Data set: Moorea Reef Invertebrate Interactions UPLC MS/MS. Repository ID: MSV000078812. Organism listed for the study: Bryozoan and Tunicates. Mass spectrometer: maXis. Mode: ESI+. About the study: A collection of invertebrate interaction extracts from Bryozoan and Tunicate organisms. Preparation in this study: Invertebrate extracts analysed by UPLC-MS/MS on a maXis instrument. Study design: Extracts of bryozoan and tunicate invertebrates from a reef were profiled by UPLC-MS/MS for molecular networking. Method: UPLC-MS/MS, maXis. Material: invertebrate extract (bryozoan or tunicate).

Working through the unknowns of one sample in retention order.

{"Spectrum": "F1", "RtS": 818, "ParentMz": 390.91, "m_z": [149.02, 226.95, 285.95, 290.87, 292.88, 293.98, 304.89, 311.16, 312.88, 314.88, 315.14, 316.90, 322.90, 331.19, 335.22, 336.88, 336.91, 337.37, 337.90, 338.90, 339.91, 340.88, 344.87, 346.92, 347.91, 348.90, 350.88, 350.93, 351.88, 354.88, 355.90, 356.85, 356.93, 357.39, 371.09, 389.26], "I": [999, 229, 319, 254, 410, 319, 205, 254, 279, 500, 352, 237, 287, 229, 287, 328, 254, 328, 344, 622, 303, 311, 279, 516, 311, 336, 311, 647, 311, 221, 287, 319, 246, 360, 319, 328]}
Reads as inorganic or metal-containing ion. Confidence 0.65.

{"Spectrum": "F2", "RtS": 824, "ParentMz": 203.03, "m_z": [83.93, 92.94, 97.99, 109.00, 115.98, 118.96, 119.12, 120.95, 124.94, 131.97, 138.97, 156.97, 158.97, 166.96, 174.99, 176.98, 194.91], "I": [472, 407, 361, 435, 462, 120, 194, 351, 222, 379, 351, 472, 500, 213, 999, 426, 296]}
Reads as inorganic or metal-containing ion. Confidence 0.65.

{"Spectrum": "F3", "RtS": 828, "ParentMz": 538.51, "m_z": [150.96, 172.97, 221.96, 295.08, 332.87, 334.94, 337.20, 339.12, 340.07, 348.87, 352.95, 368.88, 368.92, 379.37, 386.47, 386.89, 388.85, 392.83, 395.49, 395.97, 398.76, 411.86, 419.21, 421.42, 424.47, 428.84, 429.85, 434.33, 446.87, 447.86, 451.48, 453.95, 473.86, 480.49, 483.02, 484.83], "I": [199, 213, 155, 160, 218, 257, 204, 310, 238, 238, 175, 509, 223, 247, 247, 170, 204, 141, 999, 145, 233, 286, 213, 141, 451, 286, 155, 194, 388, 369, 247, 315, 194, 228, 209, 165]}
Reads as inorganic or metal-containing ion. Confidence 0.65.

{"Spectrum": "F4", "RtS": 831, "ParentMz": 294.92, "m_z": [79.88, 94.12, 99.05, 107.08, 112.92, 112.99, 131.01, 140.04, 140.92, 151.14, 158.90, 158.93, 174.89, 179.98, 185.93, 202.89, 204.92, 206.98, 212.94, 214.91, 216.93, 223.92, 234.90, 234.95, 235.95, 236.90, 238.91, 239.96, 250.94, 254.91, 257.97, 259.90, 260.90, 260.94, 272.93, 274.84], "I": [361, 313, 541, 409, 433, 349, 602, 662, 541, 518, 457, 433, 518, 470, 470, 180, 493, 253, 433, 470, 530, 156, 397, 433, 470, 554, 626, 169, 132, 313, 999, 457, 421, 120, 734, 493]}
Reads as inorganic or metal-containing ion. Confidence 0.65.

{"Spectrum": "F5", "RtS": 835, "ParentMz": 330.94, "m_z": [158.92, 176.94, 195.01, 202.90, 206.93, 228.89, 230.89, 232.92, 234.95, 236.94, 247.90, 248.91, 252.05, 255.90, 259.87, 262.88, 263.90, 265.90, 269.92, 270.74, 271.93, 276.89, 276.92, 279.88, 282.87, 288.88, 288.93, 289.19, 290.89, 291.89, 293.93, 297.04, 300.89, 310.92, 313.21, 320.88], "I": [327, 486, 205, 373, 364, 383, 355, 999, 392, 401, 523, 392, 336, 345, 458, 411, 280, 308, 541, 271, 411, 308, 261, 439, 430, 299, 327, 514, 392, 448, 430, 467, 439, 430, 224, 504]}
Reads as inorganic or metal-containing ion. Confidence 0.65.

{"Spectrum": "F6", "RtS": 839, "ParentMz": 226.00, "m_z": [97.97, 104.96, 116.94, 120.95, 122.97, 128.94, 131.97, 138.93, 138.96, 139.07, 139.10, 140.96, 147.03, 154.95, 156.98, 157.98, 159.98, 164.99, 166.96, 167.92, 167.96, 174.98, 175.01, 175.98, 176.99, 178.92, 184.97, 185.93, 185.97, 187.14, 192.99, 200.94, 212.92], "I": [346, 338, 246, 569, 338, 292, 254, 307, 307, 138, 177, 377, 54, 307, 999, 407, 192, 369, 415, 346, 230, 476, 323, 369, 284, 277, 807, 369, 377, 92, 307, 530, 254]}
Reads as inorganic or metal-containing ion. Confidence 0.65.
